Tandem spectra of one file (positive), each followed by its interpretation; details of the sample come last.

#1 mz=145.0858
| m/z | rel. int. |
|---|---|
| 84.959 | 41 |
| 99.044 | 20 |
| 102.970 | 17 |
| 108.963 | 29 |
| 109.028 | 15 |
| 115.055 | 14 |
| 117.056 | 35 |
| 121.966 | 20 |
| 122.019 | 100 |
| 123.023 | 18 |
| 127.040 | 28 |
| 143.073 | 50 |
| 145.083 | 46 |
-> Likely formula C7H12O3 ([M+H]+, ion C7H13O3+). Retention 1.2 min.

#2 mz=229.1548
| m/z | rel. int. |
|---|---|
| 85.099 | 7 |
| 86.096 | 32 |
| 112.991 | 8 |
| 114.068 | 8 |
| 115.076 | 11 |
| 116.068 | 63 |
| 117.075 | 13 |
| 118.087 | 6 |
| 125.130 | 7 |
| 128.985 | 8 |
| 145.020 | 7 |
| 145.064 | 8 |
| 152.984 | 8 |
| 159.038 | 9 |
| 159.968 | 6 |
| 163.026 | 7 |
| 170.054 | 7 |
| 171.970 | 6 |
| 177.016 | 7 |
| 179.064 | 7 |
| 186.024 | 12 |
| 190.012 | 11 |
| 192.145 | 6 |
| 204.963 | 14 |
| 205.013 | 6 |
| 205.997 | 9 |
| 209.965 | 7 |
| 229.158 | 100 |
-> Small ions: 118.087 C5H12NO2+, 115.076 C6H11O2+, 86.096 C5H12N+. Retention 1.0 min.

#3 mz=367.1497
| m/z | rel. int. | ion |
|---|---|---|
| 145.082 | 9 |  |
| 173.086 | 8 |  |
| 176.023 | 9 |  |
| 183.091 | 10 | C12H11N2+ |
| 188.069 | 12 | C11H10NO2+ |
| 208.998 | 8 |  |
| 218.066 | 11 | C8H12NO6+ |
| 225.098 | 9 | C8H17O7+ |
| 229.098 | 29 | C13H13N2O2+ |
| 230.087 | 11 |  |
| 240.098 | 11 |  |
| 243.219 | 10 |  |
| 260.002 | 12 |  |
| 263.098 | 8 |  |
| 284.927 | 8 |  |
| 287.137 | 12 |  |
| 303.137 | 18 |  |
| 306.906 | 9 |  |
| 319.085 | 8 |  |
| 332.108 | 11 |  |
| 333.215 | 11 |  |
| 339.225 | 13 |  |
| 341.989 | 20 |  |
| 349.139 | 100 | C17H21N2O6+ (H2O lost) |
| 350.162 | 13 |  |
| 365.135 | 33 |  |
| 365.170 | 17 |  |
| 367.153 | 51 | C17H23N2O7+ precursor |
-> Tentatively 1-beta-D-Glucopyranosyl-L-tryptophan, NC(Cc1cn(C2OC(CO)C(O)C(O)C2O)c2ccccc12)C(=O)O or a related isomer (C17H22N2O7, [M+H]+). This scan alone may not settle the call. Confidence 0.67. Retention 0.8 min.
Structure candidates for C17H22N2O7 [M+H]+, most likely first: 0.32 1-beta-D-Glucopyranosyl-L-tryptophan, NC(Cc1cn(C2OC(CO)C(O)C(O)C2O)c2ccccc12)C(=O)O | 0.06 Tryptophan 2-C-mannoside, NC(Cc1c(C2OC(CO)C(O)C(O)C2O)[nH]c2ccccc12)C(=O)O | 0.05 NC(Cc1c[nH]c2ccccc12)C(=O)OC1C(O)OC(CO)C(O)C1O | 0.03 NC(Cc1c[nH]c2ccccc12)C(=O)OC(C=O)C(O)C(O)C(O)CO | 0.54 something else

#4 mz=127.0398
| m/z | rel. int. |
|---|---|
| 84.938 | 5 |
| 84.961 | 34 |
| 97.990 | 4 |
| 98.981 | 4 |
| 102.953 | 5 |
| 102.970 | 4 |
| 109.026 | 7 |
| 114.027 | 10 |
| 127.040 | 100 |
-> Likely inorganic or metal-containing ion. Confidence 0.80. Retention 0.7 min.

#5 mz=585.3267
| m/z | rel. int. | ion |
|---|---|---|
| 171.115 | 17 |  |
| 177.056 | 8 | C10H9O3+ |
| 196.951 | 8 |  |
| 209.096 | 8 | C15H13O+ |
| 210.044 | 9 |  |
| 217.120 | 14 | C10H13N6+ |
| 237.124 | 21 | C12H17N2O3+ |
| 243.016 | 8 |  |
| 306.895 | 16 |  |
| 314.171 | 100 | C14H24N3O5+ |
| 315.172 | 24 |  |
| 316.067 | 10 |  |
| 337.102 | 8 |  |
| 368.951 | 8 |  |
| 374.105 | 8 |  |
| 415.216 | 22 |  |
| 416.230 | 13 | C20H34NO8+ |
| 422.999 | 13 |  |
| 441.076 | 10 |  |
| 446.504 | 13 |  |
| 454.152 | 8 |  |
| 477.293 | 8 | C21H41N4O8+ |
| 513.919 | 8 |  |
| 517.548 | 8 |  |
| 536.807 | 9 |  |
| 539.615 | 10 |  |
| 574.761 | 10 |  |
| 585.326 | 46 | C26H45N6O9+ precursor |
-> Likely formula C26H44N6O9 ([M+H]+, ion C26H45N6O9+). Class: Polypeptides. This scan alone may not settle the call. Confidence 0.90. Retention 1.9 min.
Structure candidates for C26H44N6O9 [M+H]+, most likely first: 0.12 CC(N)C(=O)NC(C(=O)NC(C(=O)N1CCCC1C(=O)N1CCCC1C(=O)NC(C(=O)O)C(C)O)C(C)O)C(C)C (in silico) | 0.88 something else

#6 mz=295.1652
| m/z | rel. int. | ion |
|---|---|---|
| 91.055 | 5 | C7H7+ |
| 114.095 | 8 |  |
| 123.081 | 11 | C8H11O+ |
| 127.036 | 12 |  |
| 130.074 | 6 |  |
| 136.027 | 7 |  |
| 136.053 | 14 |  |
| 136.076 | 100 | C8H10NO+ |
| 137.082 | 10 |  |
| 144.082 | 9 |  |
| 150.074 | 6 |  |
| 163.066 | 7 |  |
| 166.089 | 5 |  |
| 200.043 | 7 |  |
| 201.013 | 8 |  |
| 204.985 | 7 |  |
| 217.019 | 5 |  |
| 234.968 | 7 |  |
| 248.083 | 5 |  |
| 255.084 | 10 |  |
| 258.073 | 6 |  |
| 264.035 | 7 |  |
| 267.073 | 6 |  |
| 273.047 | 6 |  |
| 278.160 | 7 |  |
| 286.102 | 6 |  |
| 293.142 | 5 |  |
| 295.163 | 42 | C15H23N2O4+ precursor |
-> Tentatively H-Tyr-Leu-OH, CC(C)CC(NC(=O)C(N)Cc1ccc(O)cc1)C(=O)O or a related isomer (C15H22N2O4, [M+H]+). Class: Carboxylic acids and derivatives. Confidence 0.64. Retention 1.9 min.

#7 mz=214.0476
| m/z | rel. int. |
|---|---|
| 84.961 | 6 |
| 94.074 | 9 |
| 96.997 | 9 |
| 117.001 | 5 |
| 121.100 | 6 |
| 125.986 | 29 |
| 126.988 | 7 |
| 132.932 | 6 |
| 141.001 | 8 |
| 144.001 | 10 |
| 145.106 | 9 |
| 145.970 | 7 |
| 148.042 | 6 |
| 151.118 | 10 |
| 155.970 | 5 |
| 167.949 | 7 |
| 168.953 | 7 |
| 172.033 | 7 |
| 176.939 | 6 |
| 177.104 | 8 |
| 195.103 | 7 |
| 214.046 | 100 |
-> Best ion formula, uncertain: C10H9NNaO3+. Another ion of the same compound would help confirm this. Retention 2.2 min.

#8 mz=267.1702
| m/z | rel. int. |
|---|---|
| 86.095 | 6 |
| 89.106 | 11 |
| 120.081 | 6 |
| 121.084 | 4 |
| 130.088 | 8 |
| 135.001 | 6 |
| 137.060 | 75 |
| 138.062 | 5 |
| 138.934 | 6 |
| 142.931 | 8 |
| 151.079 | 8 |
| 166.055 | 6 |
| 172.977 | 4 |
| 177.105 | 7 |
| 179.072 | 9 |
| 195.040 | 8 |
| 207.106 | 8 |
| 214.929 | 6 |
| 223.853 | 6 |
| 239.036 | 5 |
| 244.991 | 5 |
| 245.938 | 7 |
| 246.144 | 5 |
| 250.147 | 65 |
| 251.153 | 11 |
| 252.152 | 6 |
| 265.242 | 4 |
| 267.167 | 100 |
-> Small ions: 120.081 C8H10N+, 89.106 C4H13N2+. Retention 1.0 min.

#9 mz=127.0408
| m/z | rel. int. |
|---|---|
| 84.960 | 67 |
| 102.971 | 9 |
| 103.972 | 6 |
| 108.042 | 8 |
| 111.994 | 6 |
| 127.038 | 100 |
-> Likely inorganic or metal-containing ion. This scan alone may not settle the call. Confidence 0.71. Retention 1.3 min.

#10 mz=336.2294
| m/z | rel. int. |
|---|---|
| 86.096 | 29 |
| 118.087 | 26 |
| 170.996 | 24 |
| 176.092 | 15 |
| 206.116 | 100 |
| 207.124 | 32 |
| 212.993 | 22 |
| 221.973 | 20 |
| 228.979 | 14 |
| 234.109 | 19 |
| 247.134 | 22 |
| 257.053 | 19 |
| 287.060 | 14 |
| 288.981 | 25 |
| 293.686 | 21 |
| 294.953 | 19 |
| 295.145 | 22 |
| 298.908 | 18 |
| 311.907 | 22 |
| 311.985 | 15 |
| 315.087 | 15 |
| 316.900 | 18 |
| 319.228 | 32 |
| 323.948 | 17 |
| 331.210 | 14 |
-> Best ion formula, uncertain: C18H30N3O3+. This scan alone may not settle the call. Some main peaks are unassigned, so the spectrum may be mixed. Retention 2.0 min.

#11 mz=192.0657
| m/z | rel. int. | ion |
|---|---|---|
| 98.974 | 2 |  |
| 105.055 | 2 |  |
| 123.967 | 3 |  |
| 128.050 | 13 | C9H6N+ (CH2O2 + H2O lost) |
| 129.054 | 2 |  |
| 132.044 | 2 |  |
| 133.090 | 2 |  |
| 133.112 | 3 |  |
| 145.038 | 2 |  |
| 145.839 | 3 |  |
| 146.031 | 5 |  |
| 146.060 | 100 | C9H8NO+ (CH2O2 lost) |
| 146.168 | 2 |  |
| 147.063 | 6 |  |
| 149.974 | 3 |  |
| 168.034 | 2 |  |
| 172.873 | 2 |  |
| 174.054 | 39 | C10H8NO2+ (H2O lost) |
| 175.056 | 5 |  |
| 177.072 | 3 |  |
| 182.030 | 2 |  |
| 192.063 | 23 | C10H10NO3+ precursor |
-> [M+H]+ of C10H9NO3; best candidate, uncertain: (2-oxo-2,3-dihydro-1H-indol-3-yl)acetic acid, O=C(O)CC1C(O)=Nc2ccccc21. This scan alone may not settle the call. Confidence 0.57. Retention 2.1 min.
Structure candidates for C10H9NO3 [M+H]+, most likely first: 0.57 (2-oxo-2,3-dihydro-1H-indol-3-yl)acetic acid, O=C(O)CC1C(O)=Nc2ccccc21 | 0.04 5-hydroxyindole-3-acetic acid, O=C(O)Cc1c[nH]c2ccc(O)cc12 | 0.39 something else

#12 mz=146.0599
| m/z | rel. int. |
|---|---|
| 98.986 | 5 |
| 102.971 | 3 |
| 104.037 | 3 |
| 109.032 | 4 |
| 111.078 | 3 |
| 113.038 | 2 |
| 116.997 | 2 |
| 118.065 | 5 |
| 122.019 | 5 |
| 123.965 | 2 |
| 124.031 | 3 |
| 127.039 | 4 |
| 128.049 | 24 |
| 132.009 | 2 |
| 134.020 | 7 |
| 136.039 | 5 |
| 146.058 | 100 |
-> Mass differences fit H2O to 128.049, CO to 118.065. Ranked ion formulas (unconfirmed): C9H8NO+ 0.81. If right, neutral C9H7NO, [M+H]+. Under C9H8NO+: main product ions: 128.049 C9H6N+, 118.065 C8H8N+. Retention 2.2 min.

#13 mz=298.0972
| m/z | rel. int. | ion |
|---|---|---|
| 136.062 | 100 | C5H6N5+ |
| 137.059 | 8 |  |
| 140.136 | 9 |  |
| 151.076 | 9 |  |
| 154.964 | 8 |  |
| 159.118 | 13 |  |
| 161.044 | 5 |  |
| 163.002 | 8 |  |
| 193.119 | 9 |  |
| 201.007 | 6 | C5H5N4O3S+ (C6H11N lost) |
| 214.954 | 8 |  |
| 220.112 | 9 |  |
| 238.033 | 9 |  |
| 245.221 | 5 |  |
| 253.247 | 7 |  |
| 257.248 | 8 |  |
| 263.234 | 5 |  |
| 298.098 | 52 | C11H16N5O3S+ precursor |
-> Tentatively 5'-methylthioadenosine, CSCC1OC(n2cnc3c(N)ncnc32)C(O)C1O or a related isomer (C11H15N5O3S, [M+H]+). This scan alone may not settle the call. Confidence 0.65. Retention 1.1 min.
Structure candidates for C11H15N5O3S [M+H]+, most likely first: 0.21 5'-methylthioadenosine, CSCC1OC(n2cnc3c(N)ncnc32)C(O)C1O | 0.79 something else

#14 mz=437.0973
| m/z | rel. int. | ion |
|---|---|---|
| 132.045 | 11 | C8H6NO+ |
| 150.055 | 9 | C8H8NO2+ |
| 180.033 | 7 |  |
| 190.050 | 9 | C10H8NO3+ |
| 220.025 | 7 | C10H6NO5+ |
| 220.061 | 17 | C11H10NO4+ |
| 230.042 | 100 | C10H9NNaO4+ |
| 231.046 | 18 |  |
| 238.043 | 9 |  |
| 239.062 | 9 |  |
| 254.008 | 8 |  |
| 254.026 | 9 | C8H9NNaO7+ |
| 259.956 | 7 |  |
| 260.041 | 7 | C9H10NO8+ |
| 271.138 | 7 |  |
| 280.077 | 15 |  |
| 282.024 | 16 |  |
| 298.936 | 8 |  |
| 301.002 | 16 |  |
| 308.056 | 8 | C17H10NO5+ |
| 311.011 | 9 |  |
| 315.961 | 9 |  |
| 335.928 | 9 |  |
| 358.121 | 8 |  |
| 389.465 | 8 |  |
| 411.121 | 8 |  |
| 419.199 | 9 |  |
| 421.405 | 11 |  |
-> Best ion formula, uncertain: C20H18N2NaO8+. This scan alone may not settle the call. Confidence 0.81. Retention 1.6 min.

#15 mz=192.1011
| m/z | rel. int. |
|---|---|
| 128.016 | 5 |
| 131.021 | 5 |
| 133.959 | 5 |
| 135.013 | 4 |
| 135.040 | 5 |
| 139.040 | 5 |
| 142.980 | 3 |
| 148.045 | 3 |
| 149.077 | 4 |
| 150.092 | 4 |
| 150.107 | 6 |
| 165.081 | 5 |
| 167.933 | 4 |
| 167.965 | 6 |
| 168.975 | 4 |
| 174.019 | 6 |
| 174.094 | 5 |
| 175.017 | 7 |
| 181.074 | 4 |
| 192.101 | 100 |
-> Best ion formula, uncertain: C11H14NO2+. This scan alone may not settle the call. Retention 2.1 min.

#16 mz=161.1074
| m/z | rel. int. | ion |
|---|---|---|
| 88.936 | 4 |  |
| 95.085 | 4 |  |
| 97.967 | 5 |  |
| 99.969 | 4 |  |
| 115.959 | 4 |  |
| 119.017 | 4 |  |
| 125.095 | 3 |  |
| 128.062 | 4 |  |
| 130.126 | 3 |  |
| 131.975 | 17 |  |
| 137.991 | 5 |  |
| 138.025 | 4 |  |
| 144.081 | 100 | C10H10N+ (NH3 lost) |
| 144.174 | 4 |  |
| 145.086 | 12 |  |
| 146.998 | 3 |  |
| 155.061 | 4 |  |
| 158.035 | 5 |  |
-> Likely formula C10H12N2 ([M+H]+, ion C10H13N2+). Class: Indoles and derivatives. This scan alone may not settle the call. Confidence 0.91. Retention 1.2 min.
Structure candidates for C10H12N2 [M+H]+, most likely first: 0.34 Tryptamine, NCCc1c[nH]c2ccccc12 | 0.03 1-(1H-indol-3-yl)ethanamine, CC(N)c1c[nH]c2ccccc12 | 0.63 something else

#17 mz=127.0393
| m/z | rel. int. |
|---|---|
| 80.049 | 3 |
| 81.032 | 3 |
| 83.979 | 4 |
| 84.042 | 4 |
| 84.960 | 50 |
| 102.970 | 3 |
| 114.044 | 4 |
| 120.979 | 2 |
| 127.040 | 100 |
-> Likely inorganic or metal-containing ion. Confidence 0.80. Retention 1.2 min.

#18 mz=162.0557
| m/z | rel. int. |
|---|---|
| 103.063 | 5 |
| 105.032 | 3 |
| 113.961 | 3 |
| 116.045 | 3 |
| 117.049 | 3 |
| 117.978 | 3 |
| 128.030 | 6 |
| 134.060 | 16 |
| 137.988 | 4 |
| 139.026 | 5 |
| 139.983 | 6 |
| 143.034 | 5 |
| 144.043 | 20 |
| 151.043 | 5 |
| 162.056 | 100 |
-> Ion formula C9H8NO2+; adduct and structure open. Possibly formed in the source. Retention 1.5 min.

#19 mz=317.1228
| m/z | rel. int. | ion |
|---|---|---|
| 118.072 | 4 |  |
| 149.035 | 8 |  |
| 149.060 | 100 | C9H9O2+ |
| 150.064 | 10 |  |
| 157.051 | 6 | C7H9O4+ |
| 158.931 | 5 |  |
| 176.939 | 5 |  |
| 187.035 | 10 |  |
| 191.089 | 10 |  |
| 203.047 | 6 |  |
| 208.966 | 5 |  |
| 228.904 | 7 |  |
| 230.006 | 6 |  |
| 235.091 | 10 |  |
| 243.019 | 7 |  |
| 254.935 | 5 |  |
| 258.915 | 6 |  |
| 266.031 | 8 |  |
| 266.091 | 4 |  |
| 267.078 | 7 |  |
| 270.059 | 6 |  |
| 276.953 | 7 |  |
| 281.135 | 8 |  |
| 282.959 | 7 |  |
| 293.880 | 6 |  |
| 295.039 | 7 |  |
| 301.138 | 6 |  |
| 317.118 | 37 | C12H22NaO8+ precursor |
-> Best ion formula, uncertain: C12H22NaO8+. This spectrum alone may not be enough to confirm it. Confidence 0.54. Retention 1.8 min.

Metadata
Organism or sample type: Homo sapiens
Acquired on: impact
Study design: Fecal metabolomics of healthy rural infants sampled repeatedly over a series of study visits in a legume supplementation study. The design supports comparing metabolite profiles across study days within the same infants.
Sample: time: day 24; clinical group: healthy; material: feces; method: C18 reverse phase, ESI positive, Maxis Impact HD; extract: ethanol-water (9:1)
Project: Malawi Legume Study
Repository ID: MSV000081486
